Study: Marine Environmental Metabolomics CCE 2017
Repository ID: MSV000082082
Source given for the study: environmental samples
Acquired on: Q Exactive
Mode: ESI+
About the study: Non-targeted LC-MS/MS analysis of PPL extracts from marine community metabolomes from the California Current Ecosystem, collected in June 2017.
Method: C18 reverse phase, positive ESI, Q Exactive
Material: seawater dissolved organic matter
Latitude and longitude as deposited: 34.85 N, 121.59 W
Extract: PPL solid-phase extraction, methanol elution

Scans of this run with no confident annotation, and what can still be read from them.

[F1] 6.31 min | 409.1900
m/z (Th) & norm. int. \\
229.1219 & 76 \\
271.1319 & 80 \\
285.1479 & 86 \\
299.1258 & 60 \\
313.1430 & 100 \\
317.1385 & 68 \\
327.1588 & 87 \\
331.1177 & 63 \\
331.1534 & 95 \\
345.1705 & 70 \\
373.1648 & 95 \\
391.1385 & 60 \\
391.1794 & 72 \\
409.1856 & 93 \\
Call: Probably not a sample metabolite as such: calcium adduct ion, CaC17H36NO5Cl+.

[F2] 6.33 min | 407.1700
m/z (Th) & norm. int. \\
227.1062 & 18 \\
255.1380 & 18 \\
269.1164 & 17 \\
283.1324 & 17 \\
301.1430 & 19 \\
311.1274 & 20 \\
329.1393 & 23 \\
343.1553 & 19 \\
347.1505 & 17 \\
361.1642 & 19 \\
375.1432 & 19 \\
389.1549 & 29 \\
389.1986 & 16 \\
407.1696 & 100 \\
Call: Ion C21H27O8+, likely [M+H]+ of C21H26O8; structure open.
Peak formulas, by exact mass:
  407.1696 precursor
  375.1432 C20H23O7+ (loss of CH4O)
  361.1642 C20H25O6+ (loss of CH2O2)
  343.1553 C20H23O5+ (loss of CH2O2 + H2O)
  329.1393 C19H21O5+ (loss of C2H6O3)
  311.1274 C19H19O4+ (loss of C2H8O4)
  301.1430 C18H21O4+
  283.1324 C18H19O3+
  269.1164 C17H17O3+
  255.1380 C17H19O2+
  227.1062 C15H15O2+

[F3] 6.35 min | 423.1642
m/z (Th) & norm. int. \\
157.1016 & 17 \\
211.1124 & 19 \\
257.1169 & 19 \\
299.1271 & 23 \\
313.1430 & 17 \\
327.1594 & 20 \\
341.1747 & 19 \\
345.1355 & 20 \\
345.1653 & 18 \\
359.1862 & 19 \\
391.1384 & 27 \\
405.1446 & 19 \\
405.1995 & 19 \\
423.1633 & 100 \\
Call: Best ion formula, uncertain: C21H27O9+.
Peak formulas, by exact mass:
  423.1633 precursor
  391.1384 C20H23O8+ (loss of CH4O)
  327.1594 C20H23O4+ (loss of CH4O5)
  313.1430 C19H21O4+
  299.1271 C18H19O4+
  257.1169 C16H17O3+
  211.1124 C15H15O+

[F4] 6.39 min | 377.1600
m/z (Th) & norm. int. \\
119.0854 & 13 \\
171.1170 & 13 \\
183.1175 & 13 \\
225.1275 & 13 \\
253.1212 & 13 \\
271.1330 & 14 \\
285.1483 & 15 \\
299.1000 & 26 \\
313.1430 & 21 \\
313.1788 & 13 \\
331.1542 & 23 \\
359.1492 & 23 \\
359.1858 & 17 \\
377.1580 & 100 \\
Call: Composition C20H25O7+; not identified further.
Peak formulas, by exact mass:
  377.1580 precursor
  359.1492 C20H23O6+ (loss of H2O)
  331.1542 C19H23O5+ (loss of CH2O2)
  313.1430 C19H21O4+ (loss of CH2O2 + H2O)
  285.1483 C18H21O3+ (loss of C2H4O4)
  271.1330 C17H19O3+
  225.1275 C16H17O+
  183.1175 C14H15+
  171.1170 C13H15+
  119.0854 C9H11+

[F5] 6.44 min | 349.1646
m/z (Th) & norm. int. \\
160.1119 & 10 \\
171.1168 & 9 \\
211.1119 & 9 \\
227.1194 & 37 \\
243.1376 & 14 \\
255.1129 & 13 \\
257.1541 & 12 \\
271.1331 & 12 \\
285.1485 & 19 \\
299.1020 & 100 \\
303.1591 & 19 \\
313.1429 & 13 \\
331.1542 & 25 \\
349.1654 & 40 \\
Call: Composition C19H25O6+; not identified further.

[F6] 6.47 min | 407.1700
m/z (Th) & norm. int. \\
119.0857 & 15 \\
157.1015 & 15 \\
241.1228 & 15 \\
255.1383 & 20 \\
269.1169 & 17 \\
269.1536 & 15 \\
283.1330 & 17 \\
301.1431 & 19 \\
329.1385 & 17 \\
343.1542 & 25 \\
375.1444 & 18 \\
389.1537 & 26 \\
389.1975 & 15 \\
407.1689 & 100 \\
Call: Ion C21H27O8+, likely [M+H]+ of C21H26O8; structure open.
Peak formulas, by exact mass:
  407.1689 precursor
  375.1444 C20H23O7+ (loss of CH4O)
  343.1542 C20H23O5+ (loss of CH2O2 + H2O)
  329.1385 C19H21O5+ (loss of C2H6O3)
  301.1431 C18H21O4+
  283.1330 C18H19O3+
  269.1536 C18H21O2+
  269.1169 C17H17O3+
  255.1383 C17H19O2+
  241.1228 C16H17O2+
  119.0857 C9H11+

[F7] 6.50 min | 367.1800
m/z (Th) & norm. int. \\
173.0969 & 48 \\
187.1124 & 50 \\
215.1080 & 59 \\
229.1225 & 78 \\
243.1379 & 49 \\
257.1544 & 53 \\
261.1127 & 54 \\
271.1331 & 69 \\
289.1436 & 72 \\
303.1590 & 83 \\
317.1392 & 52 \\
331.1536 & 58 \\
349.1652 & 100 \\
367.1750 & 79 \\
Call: Probably not a sample metabolite as such: calcium adduct ion, CaC18H31O5+.

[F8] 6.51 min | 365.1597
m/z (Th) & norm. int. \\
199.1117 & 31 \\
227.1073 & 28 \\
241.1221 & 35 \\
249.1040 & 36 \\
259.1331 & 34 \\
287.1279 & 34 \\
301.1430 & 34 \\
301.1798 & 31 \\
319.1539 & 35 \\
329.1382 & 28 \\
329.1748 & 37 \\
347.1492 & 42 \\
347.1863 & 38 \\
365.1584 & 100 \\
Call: Ion C19H25O7+, likely [M+H]+ of C19H24O7; structure open.
Peak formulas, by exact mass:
  365.1584 precursor
  347.1492 C19H23O6+ (loss of H2O)
  329.1382 C19H21O5+ (loss of 2 H2O)
  319.1539 C18H23O5+ (loss of CH2O2)
  301.1430 C18H21O4+ (loss of CH2O2 + H2O)
  287.1279 C17H19O4+ (loss of C2H6O3)
  259.1331 C16H19O3+
  241.1221 C16H17O2+
  227.1073 C15H15O2+
  199.1117 C14H15O+

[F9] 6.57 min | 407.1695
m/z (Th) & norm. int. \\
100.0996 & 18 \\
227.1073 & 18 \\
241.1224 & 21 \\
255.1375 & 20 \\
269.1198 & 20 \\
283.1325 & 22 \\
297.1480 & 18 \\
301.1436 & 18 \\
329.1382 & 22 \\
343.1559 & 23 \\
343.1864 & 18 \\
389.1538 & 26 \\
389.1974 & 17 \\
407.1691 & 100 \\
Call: Ion C21H27O8+, likely [M+H]+ of C21H26O8; structure open.
Peak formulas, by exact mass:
  407.1691 precursor
  329.1382 C19H21O5+ (loss of C2H6O3)
  301.1436 C18H21O4+
  297.1480 C19H21O3+
  283.1325 C18H19O3+
  255.1375 C17H19O2+
  241.1224 C16H17O2+
  227.1073 C15H15O2+

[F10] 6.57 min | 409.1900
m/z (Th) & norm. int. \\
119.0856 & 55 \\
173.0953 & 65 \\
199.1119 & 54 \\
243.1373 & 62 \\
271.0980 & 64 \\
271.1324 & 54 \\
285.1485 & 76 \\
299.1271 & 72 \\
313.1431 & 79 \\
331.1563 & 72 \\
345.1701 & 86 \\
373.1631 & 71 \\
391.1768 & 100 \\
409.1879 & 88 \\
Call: Probably not a sample metabolite as such: calcium adduct ion, CaC17H36NO5Cl+.

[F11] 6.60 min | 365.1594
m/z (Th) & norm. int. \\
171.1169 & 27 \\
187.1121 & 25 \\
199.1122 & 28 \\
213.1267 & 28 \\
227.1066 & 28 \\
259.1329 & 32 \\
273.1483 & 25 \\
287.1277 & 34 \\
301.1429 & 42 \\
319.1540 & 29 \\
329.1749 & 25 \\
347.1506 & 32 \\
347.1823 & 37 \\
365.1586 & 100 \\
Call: Ion C19H25O7+, likely [M+H]+ of C19H24O7; structure open.
Peak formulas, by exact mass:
  365.1586 precursor
  319.1540 C18H23O5+ (loss of CH2O2)
  301.1429 C18H21O4+ (loss of CH2O2 + H2O)
  287.1277 C17H19O4+ (loss of C2H6O3)
  273.1483 C17H21O3+ (loss of C2H4O4)
  259.1329 C16H19O3+
  227.1066 C15H15O2+
  213.1267 C15H17O+
  199.1122 C14H15O+
  187.1121 C13H15O+
  171.1169 C13H15+

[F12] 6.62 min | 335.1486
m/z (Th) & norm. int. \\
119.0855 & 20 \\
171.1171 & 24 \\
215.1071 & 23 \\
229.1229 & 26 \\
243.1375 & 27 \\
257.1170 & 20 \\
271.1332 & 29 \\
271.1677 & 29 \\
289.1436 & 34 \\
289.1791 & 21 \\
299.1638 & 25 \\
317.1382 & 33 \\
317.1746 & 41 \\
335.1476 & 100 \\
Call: Ion C18H23O6+, likely [M+H]+ of C18H22O6; structure open.
Peak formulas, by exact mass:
  335.1476 precursor
  317.1382 C18H21O5+ (loss of H2O)
  289.1436 C17H21O4+ (loss of CH2O2)
  271.1332 C17H19O3+ (loss of CH2O2 + H2O)
  257.1170 C16H17O3+ (loss of C2H6O3)
  243.1375 C16H19O2+ (loss of C2H4O4)
  229.1229 C15H17O2+
  215.1071 C14H15O2+
  171.1171 C13H15+
  119.0855 C9H11+

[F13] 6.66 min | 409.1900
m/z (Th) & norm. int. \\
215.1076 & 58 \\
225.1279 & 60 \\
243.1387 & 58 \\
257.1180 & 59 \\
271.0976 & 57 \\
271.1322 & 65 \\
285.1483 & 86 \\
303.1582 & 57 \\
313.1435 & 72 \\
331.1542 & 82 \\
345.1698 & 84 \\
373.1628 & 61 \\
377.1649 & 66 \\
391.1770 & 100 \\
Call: Probably not a sample metabolite as such: calcium adduct ion, CaC17H36NO5Cl+.

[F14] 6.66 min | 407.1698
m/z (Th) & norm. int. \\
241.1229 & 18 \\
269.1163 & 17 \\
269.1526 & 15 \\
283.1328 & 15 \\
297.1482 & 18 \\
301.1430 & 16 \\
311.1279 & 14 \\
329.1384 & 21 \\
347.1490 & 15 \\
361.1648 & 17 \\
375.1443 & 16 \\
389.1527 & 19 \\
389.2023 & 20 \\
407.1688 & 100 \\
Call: Ion C21H27O8+, likely [M+H]+ of C21H26O8; structure open.
Peak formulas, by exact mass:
  407.1688 precursor
  375.1443 C20H23O7+ (loss of CH4O)
  361.1648 C20H25O6+ (loss of CH2O2)
  347.1490 C19H23O6+ (loss of C2H4O2)
  329.1384 C19H21O5+ (loss of C2H6O3)
  311.1279 C19H19O4+ (loss of C2H8O4)
  301.1430 C18H21O4+
  297.1482 C19H21O3+
  283.1328 C18H19O3+
  269.1526 C18H21O2+
  269.1163 C17H17O3+
  241.1229 C16H17O2+

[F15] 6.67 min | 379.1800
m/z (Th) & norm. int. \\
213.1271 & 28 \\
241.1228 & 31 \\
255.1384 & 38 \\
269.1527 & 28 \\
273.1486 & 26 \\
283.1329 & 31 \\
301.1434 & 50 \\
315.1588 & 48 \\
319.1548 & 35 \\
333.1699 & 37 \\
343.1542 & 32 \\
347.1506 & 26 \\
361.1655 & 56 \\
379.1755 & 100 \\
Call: Probably not a sample metabolite as such: calcium adduct ion, CaC16H34NO4Cl+.

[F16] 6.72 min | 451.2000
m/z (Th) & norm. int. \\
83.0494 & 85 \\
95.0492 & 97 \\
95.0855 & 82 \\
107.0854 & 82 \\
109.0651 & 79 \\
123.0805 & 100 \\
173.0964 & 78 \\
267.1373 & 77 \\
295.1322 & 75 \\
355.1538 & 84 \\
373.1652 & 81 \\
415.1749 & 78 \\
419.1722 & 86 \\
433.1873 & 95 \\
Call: Best ion formula, uncertain: C20H37O7P2+.
Peak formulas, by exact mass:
  295.1322 C19H19O3+
  267.1373 C18H19O2+
  173.0964 C12H13O+
  123.0805 C8H11O+
  109.0651 C7H9O+
  107.0854 C8H11+
  95.0855 C7H11+
  95.0492 C6H7O+
  83.0494 C5H7O+

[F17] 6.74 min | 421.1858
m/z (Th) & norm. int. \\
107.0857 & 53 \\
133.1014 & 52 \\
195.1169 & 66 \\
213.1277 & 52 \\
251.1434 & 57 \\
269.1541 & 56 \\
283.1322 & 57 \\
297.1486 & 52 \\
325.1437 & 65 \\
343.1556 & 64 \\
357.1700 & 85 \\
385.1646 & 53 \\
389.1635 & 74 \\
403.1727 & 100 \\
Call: Best ion formula, uncertain: C22H29O8+.
Peak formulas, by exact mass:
  385.1646 C22H25O6+ (loss of 2 H2O)
  357.1700 C21H25O5+ (loss of CH2O2 + H2O)
  325.1437 C20H21O4+ (loss of C2H8O4)
  297.1486 C19H21O3+
  283.1322 C18H19O3+
  269.1541 C18H21O2+
  251.1434 C18H19O+
  213.1277 C15H17O+
  195.1169 C15H15+
  133.1014 C10H13+
  107.0857 C8H11+

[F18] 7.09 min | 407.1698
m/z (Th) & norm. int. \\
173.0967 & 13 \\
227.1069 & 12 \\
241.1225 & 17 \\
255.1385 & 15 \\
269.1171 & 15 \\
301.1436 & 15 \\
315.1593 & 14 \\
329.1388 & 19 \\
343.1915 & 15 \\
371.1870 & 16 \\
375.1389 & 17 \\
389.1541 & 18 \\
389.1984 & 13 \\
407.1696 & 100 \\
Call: Ion C21H27O8+, likely [M+H]+ of C21H26O8; structure open.
Peak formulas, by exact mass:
  407.1696 precursor
  329.1388 C19H21O5+ (loss of C2H6O3)
  315.1593 C19H23O4+ (loss of C2H4O4)
  301.1436 C18H21O4+
  269.1171 C17H17O3+
  255.1385 C17H19O2+
  241.1225 C16H17O2+
  227.1069 C15H15O2+
  173.0967 C12H13O+
Candidates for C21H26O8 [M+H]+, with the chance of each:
  31% Ailantinol A, COC(=O)C(C)C1CC(=O)OC2CC3C(C)=CC(=O)C(O)C3(C)C3C(=O)OCC213
  4% COC(=O)C12OC1CCC1C3(C)CC(C4=CC(=O)OC4O)OC(=O)C3CCC12C
  65% not listed

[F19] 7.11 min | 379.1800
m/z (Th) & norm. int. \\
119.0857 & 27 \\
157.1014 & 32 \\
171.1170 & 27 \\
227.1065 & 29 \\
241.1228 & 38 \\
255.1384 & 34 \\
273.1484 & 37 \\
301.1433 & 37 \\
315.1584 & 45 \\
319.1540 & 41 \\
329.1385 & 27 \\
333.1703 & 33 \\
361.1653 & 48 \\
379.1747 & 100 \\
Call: Probably not a sample metabolite as such: calcium adduct ion, CaC16H34NO4Cl+.

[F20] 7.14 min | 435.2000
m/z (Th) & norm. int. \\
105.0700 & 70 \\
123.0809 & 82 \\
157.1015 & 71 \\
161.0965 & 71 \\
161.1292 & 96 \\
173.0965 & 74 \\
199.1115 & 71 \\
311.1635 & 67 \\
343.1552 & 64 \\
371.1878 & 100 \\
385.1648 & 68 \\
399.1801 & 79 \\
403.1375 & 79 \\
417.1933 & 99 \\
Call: Ion C23H31O8+, likely [M+H]+ of C23H30O8; structure open. Likely class: Prenol lipids. This scan alone may not settle the call.
Peak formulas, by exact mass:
  399.1801 C23H27O6+ (loss of 2 H2O)
  385.1648 C22H25O6+ (loss of CH6O2)
  343.1552 C20H23O5+ (loss of C3H8O3)
  311.1635 C20H23O3+
  199.1115 C14H15O+
  173.0965 C12H13O+
  161.0965 C11H13O+
  123.0809 C8H11O+
  105.0700 C8H9+

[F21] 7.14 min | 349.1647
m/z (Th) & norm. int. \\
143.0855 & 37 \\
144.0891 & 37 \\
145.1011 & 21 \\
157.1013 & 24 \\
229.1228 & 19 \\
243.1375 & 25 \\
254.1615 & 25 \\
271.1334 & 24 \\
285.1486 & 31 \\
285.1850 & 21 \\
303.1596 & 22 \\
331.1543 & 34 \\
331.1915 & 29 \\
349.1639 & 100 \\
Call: Composition C19H25O6+; not identified further.
Peak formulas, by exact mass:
  349.1639 precursor
  331.1543 C19H23O5+ (loss of H2O)
  303.1596 C18H23O4+ (loss of CH2O2)
  285.1486 C18H21O3+ (loss of CH2O2 + H2O)
  271.1334 C17H19O3+ (loss of C2H6O3)
  243.1375 C16H19O2+
  229.1228 C15H17O2+
  143.0855 C11H11+

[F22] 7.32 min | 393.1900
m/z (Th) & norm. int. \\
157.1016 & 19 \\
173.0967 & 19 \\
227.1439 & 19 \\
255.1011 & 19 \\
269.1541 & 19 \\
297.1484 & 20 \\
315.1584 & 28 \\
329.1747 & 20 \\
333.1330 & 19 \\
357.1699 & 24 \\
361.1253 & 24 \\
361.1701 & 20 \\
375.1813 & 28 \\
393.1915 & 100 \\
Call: Ion C21H29O7+, likely [M+H]+ of C21H28O7; structure open.
Peak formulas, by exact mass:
  393.1915 precursor
  375.1813 C21H27O6+ (loss of H2O)
  357.1699 C21H25O5+ (loss of 2 H2O)
  333.1330 C18H21O6+ (loss of C3H8O)
  329.1747 C20H25O4+ (loss of CH2O2 + H2O)
  315.1584 C19H23O4+ (loss of C2H6O3)
  297.1484 C19H21O3+ (loss of C2H8O4)
  269.1541 C18H21O2+
  227.1439 C16H19O+
  173.0967 C12H13O+
Candidates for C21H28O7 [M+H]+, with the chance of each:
  7% Picrasin G, COC1=C(C)C2(O)CC(=O)OC3CC4C(C)CC(O)C(=O)C4(C)C(C1=O)C32C
  6% COC1=C(C)C2CC(=O)OC3C(O)C4C(C)CC(O)C(=O)C4(C)C(C1=O)C23C
  5% Nothospondin, COC1=C(C)C2CC(=O)OC3CC4C(C)C(O)C(O)C(=O)C4(C)C(C1=O)C32C
  82% not listed

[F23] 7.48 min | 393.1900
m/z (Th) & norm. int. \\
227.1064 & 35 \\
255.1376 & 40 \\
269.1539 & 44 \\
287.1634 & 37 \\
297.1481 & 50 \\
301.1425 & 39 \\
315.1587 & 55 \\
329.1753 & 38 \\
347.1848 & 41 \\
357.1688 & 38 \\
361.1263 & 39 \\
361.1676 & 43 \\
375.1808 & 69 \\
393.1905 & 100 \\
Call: Ion C21H29O7+, likely [M+H]+ of C21H28O7; structure open.
Peak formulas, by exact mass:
  393.1905 precursor
  375.1808 C21H27O6+ (loss of H2O)
  357.1688 C21H25O5+ (loss of 2 H2O)
  347.1848 C20H27O5+ (loss of CH2O2)
  329.1753 C20H25O4+ (loss of CH2O2 + H2O)
  315.1587 C19H23O4+ (loss of C2H6O3)
  301.1425 C18H21O4+ (loss of C3H8O3)
  297.1481 C19H21O3+ (loss of C2H8O4)
  287.1634 C18H23O3+
  269.1539 C18H21O2+
  255.1376 C17H19O2+
  227.1064 C15H15O2+

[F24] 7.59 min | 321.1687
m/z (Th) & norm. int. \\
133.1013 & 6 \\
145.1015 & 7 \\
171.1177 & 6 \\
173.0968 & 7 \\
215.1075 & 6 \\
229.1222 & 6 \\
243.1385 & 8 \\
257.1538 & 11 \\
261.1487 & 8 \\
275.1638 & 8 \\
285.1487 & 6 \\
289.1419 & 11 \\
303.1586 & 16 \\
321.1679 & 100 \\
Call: Ion C18H25O5+, likely [M+H]+ of C18H24O5; structure open.
Peak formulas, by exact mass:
  321.1679 precursor
  303.1586 C18H23O4+ (loss of H2O)
  285.1487 C18H21O3+ (loss of 2 H2O)
  275.1638 C17H23O3+ (loss of CH2O2)
  261.1487 C16H21O3+ (loss of C2H4O2)
  257.1538 C17H21O2+ (loss of CH2O2 + H2O)
  243.1385 C16H19O2+ (loss of C2H6O3)
  229.1222 C15H17O2+ (loss of C3H8O3)
  215.1075 C14H15O2+
  173.0968 C12H13O+
  171.1177 C13H15+
  133.1013 C10H13+

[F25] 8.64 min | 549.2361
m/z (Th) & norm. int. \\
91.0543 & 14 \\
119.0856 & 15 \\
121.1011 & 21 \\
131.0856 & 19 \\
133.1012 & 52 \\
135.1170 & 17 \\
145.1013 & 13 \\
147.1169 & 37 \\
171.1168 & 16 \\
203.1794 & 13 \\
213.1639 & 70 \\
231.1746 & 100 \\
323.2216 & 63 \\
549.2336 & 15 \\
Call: A weak lead: SQMG 16:4, C25H40O11S, [M+H]+.
Peak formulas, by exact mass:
  549.2336 precursor
  323.2216 C19H31O4+
  231.1746 C16H23O+
  213.1639 C16H21+
  203.1794 C15H23+
  171.1168 C13H15+
  147.1169 C11H15+
  135.1170 C10H15+
  133.1012 C10H13+
  131.0856 C10H11+
  121.1011 C9H13+
  119.0856 C9H11+
  91.0543 C7H7+

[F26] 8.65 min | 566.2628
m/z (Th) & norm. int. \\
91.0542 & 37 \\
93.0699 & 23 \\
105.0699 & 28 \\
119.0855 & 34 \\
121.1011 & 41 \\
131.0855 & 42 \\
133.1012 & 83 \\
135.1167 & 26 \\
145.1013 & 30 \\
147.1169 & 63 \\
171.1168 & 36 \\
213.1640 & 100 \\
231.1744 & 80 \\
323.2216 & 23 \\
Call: A weak lead: SQMG 16:4, C25H40O11S, [M+NH4]+.
Peak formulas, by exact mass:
  323.2216 C19H31O4+
  231.1744 C16H23O+
  213.1640 C16H21+
  171.1168 C13H15+
  147.1169 C11H15+
  135.1167 C10H15+
  133.1012 C10H13+
  131.0855 C10H11+
  121.1011 C9H13+
  119.0855 C9H11+
  105.0699 C8H9+
  93.0699 C7H9+
  91.0542 C7H7+

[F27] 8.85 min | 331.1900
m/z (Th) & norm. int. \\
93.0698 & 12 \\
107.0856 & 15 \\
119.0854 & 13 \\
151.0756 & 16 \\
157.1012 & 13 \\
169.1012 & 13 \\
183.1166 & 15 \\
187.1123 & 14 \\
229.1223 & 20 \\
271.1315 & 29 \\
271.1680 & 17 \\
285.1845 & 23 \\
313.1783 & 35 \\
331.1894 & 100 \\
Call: Composition C20H27O4+; not identified further.
Peak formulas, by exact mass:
  331.1894 precursor
  285.1845 C19H25O2+ (loss of CH2O2)
  229.1223 C15H17O2+
  187.1123 C13H15O+
  183.1166 C14H15+
  169.1012 C13H13+
  151.0756 C9H11O2+
  119.0854 C9H11+
  107.0856 C8H11+
  93.0698 C7H9+

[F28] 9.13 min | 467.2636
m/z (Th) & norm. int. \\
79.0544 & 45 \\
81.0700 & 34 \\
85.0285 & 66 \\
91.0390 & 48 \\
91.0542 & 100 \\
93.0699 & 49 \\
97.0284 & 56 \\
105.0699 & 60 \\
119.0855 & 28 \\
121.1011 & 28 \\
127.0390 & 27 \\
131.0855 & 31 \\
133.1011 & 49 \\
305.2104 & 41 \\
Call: Probably MGMG 16:4, C25H40O9, as [M+H-H2O]+.
Peak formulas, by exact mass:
  305.2104 C19H29O3+
  133.1011 C10H13+
  131.0855 C10H11+
  127.0390 C6H7O3+
  121.1011 C9H13+
  119.0855 C9H11+
  105.0699 C8H9+
  97.0284 C5H5O2+
  93.0699 C7H9+
  91.0542 C7H7+
  91.0390 C3H7O3+
  85.0285 C4H5O2+
  81.0700 C6H9+
  79.0544 C6H7+

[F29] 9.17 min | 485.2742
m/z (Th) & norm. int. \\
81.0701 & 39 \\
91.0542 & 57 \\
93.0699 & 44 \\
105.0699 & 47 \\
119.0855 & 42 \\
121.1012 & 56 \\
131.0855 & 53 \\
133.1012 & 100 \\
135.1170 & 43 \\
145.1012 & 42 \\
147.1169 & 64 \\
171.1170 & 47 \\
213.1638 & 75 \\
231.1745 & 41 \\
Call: A weak lead: MGMG 16:4, C25H40O9, [M+H]+.
Peak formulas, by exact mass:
  231.1745 C16H23O+
  213.1638 C16H21+
  171.1170 C13H15+
  147.1169 C11H15+
  135.1170 C10H15+
  133.1012 C10H13+
  131.0855 C10H11+
  121.1012 C9H13+
  119.0855 C9H11+
  105.0699 C8H9+
  93.0699 C7H9+
  91.0542 C7H7+
  81.0701 C6H9+
